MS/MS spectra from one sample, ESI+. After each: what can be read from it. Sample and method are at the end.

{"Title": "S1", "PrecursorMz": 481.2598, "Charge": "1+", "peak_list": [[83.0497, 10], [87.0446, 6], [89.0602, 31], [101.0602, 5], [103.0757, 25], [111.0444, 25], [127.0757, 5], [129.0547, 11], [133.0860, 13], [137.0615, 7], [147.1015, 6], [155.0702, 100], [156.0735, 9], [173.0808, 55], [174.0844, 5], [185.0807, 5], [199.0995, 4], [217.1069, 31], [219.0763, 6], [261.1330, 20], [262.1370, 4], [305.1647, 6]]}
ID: By mass alone: 127.0757 C7H11O2+, 111.0444 C6H7O2+, 103.0757 C5H11O2+, 101.0602 C5H9O2+, 89.0602 C4H9O2+, 87.0446 C4H7O2+, 83.0497 C5H7O+. Observed at 3.5 min.

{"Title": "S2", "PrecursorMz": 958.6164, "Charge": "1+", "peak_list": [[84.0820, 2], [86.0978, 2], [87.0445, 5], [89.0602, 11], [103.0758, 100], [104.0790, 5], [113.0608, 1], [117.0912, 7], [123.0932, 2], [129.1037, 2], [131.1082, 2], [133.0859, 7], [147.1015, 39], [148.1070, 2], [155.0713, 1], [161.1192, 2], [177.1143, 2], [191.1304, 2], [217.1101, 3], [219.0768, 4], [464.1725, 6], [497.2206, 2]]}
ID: By mass alone: 117.0912 C6H13O2+, 103.0758 C5H11O2+, 89.0602 C4H9O2+. Observed at 3.9 min.

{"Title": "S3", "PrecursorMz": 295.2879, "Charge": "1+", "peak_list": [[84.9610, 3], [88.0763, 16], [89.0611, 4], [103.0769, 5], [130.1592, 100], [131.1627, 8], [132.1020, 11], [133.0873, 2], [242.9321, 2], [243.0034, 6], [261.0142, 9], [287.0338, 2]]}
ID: By mass alone: 88.0763 C4H10NO+. Observed at 0.4 min.

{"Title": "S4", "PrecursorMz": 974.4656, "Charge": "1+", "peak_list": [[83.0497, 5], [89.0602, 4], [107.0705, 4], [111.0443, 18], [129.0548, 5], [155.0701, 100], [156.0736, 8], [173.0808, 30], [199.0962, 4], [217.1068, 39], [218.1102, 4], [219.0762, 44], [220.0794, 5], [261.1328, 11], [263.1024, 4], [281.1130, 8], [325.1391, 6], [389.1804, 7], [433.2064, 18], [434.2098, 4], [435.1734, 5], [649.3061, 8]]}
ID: By mass alone: 129.0548 C6H9O3+, 111.0443 C6H7O2+, 83.0497 C5H7O+. Observed at 5.4 min.

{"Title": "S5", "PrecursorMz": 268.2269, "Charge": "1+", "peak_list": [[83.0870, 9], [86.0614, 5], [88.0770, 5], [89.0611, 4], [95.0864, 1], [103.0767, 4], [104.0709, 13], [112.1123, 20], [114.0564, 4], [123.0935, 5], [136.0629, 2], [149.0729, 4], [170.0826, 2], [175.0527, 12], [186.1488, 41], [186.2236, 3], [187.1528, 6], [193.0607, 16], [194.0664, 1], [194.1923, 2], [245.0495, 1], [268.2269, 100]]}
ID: By mass alone: 112.1123 C7H14N+, 104.0709 C4H10NO2+. Observed at 3.1 min.

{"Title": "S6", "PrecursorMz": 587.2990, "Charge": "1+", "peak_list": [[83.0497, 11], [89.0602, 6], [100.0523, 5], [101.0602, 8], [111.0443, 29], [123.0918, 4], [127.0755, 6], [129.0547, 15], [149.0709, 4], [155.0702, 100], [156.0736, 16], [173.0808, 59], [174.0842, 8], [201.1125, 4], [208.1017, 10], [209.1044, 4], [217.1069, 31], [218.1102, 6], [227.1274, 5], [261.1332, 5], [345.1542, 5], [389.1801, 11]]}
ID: By mass alone: 127.0755 C7H11O2+, 111.0443 C6H7O2+, 101.0602 C5H9O2+, 89.0602 C4H9O2+, 83.0497 C5H7O+. Observed at 5.4 min.

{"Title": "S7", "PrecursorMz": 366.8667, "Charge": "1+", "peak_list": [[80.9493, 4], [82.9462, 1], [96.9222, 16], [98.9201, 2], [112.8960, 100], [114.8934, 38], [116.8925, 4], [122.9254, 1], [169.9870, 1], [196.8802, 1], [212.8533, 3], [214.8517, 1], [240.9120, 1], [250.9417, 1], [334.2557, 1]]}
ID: Likely inorganic or metal-containing ion. (p = 0.65). Observed at 0.3 min.

{"Title": "S8", "PrecursorMz": 576.3951, "Charge": "1+", "peak_list": [[87.0445, 3], [88.0762, 1], [89.0602, 12, "C4H9O2+"], [101.0601, 2], [103.0758, 100, "C5H11O2+"], [104.0791, 4], [117.0913, 3], [133.0860, 11], [147.1015, 43, "C7H15O3+"], [148.1046, 3], [149.0707, 1], [177.1123, 3], [191.1279, 2], [193.0971, 7], [429.2658, 1], [531.3387, 1], [576.3953, 65, "precursor"]]}
ID: Ion C26H58NO12+, likely [M+NH4]+ of C26H54O12; structure open. Likely class: Organooxygen compounds. (p = 0.76). Observed at 3.1 min.
Chance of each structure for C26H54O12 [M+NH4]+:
  COCCOCCOCCOCCOCCOCCOCCOCCOCCOCCOCCOC(C)C (47%)
  CCCOCCOCCOCCOCCOCCOCCOCCOCCOCCOCCOCCOC (10%)
  CCOCCOCCOCCOCCOCCOCCOCCOCCOCCOCCOCCOCC (3%)
  other (40%)

{"Title": "S9", "PrecursorMz": 679.3530, "Charge": "1+", "peak_list": [[89.0602, 1, "C4H9O2+"], [101.0601, 2, "C5H9O2+"], [103.0757, 11, "C5H11O2+"], [104.0791, 1], [133.0862, 1], [147.1015, 5, "C7H15O3+"], [219.0798, 1], [679.3509, 100, "precursor"]]}
ID: Ion C30H56NaO15+, likely [M+Na]+ of C30H56O15; structure open. Another ion of the same compound would help confirm this. (p = 0.89). Observed at 3.7 min.

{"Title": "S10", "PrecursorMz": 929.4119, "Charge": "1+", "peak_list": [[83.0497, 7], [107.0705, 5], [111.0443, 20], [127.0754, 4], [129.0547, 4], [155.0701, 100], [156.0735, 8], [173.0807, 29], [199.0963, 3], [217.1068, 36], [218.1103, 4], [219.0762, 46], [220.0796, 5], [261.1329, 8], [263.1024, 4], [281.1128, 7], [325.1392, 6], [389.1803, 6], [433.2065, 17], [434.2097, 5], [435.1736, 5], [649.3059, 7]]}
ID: By mass alone: 111.0443 C6H7O2+, 83.0497 C5H7O+. Observed at 5.4 min.

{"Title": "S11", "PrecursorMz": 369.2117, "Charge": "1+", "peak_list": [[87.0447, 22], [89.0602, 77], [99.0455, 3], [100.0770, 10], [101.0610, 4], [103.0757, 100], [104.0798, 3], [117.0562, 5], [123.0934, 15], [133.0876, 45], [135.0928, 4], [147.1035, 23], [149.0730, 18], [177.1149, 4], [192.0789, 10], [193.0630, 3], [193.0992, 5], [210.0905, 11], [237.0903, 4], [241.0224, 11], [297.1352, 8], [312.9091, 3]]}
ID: By mass alone: 103.0757 C5H11O2+, 89.0602 C4H9O2+, 87.0447 C4H7O2+. Observed at 2.7 min.

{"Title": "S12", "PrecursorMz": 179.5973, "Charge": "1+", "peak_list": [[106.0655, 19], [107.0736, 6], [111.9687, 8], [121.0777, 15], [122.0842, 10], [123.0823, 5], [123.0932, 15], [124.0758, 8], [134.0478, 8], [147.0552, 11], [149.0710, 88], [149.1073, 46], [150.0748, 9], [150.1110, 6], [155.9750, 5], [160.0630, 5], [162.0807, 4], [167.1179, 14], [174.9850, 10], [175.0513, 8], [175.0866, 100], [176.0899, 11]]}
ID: No annotation. Observed at 2.5 min.

{"Title": "S13", "PrecursorMz": 428.2493, "Charge": "1+", "peak_list": [[81.0711, 7, "C6H9+"], [84.0822, 6], [88.0764, 8], [89.0602, 39, "C4H9O2+"], [101.0604, 9, "C5H9O2+"], [102.0917, 10], [103.0757, 34, "C5H11O2+"], [111.0445, 10, "C6H7O2+"], [115.0396, 10, "C5H7O3+"], [123.1170, 25, "C9H15+"], [133.0860, 26], [147.1015, 9, "C7H15O3+"], [155.0702, 39], [159.0652, 30, "C7H11O4+"], [173.0807, 87], [174.0844, 9], [216.1228, 100], [217.1102, 16, "C13H15NO2+•"], [261.1335, 15], [283.1756, 10, "C12H27O7+"], [305.1605, 8], [393.2116, 12]]}
ID: Ion C18H38NO10+, likely [M+NH4]+ of C18H34O10; structure open. (p = 0.97). Observed at 2.7 min.
Chance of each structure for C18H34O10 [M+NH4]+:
  O=C(O)CCCCC(=O)OCCOCCOCCOCCOCCOCCO (47%)
  bis[2-[2-(2-hydroxyethoxy)ethoxy]ethyl] hexanedioate, O=C(CCCCC(=O)OCCOCCOCCO)OCCOCCOCCO (3%)
  other (50%)

{"Title": "S14", "PrecursorMz": 437.2363, "Charge": "1+", "peak_list": [[149.0245, 1, "C8H5O3+"], [155.0718, 1], [437.2353, 100, "precursor"]]}
ID: [M+Na]+ of C18H38O10, probably Nonaethylene glycol, OCCOCCOCCOCCOCCOCCOCCOCCOCCO. Likely class: Organooxygen compounds. Another ion of the same compound would help confirm this. (p = 0.80). Observed at 2.2 min.

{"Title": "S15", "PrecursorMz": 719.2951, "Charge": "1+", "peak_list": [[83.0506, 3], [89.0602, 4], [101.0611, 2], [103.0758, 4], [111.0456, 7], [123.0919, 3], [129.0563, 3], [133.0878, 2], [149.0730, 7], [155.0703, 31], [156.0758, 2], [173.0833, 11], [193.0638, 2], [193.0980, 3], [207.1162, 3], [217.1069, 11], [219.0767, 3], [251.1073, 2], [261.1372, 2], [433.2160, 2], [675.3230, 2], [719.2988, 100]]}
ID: By mass alone: 123.0919 C7H11N2+, 103.0758 C5H11O2+, 89.0602 C4H9O2+. Observed at 5.3 min.

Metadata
Organism or sample type: Homo sapiens
Mass spectrometer: Q Exactive
Preparation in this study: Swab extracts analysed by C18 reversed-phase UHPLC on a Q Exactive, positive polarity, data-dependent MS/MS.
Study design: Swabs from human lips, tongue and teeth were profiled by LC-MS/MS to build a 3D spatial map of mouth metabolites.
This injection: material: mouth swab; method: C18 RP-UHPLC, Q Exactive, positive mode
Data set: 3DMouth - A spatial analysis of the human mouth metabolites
Tags: Human, Swab, Mouth, Teeth
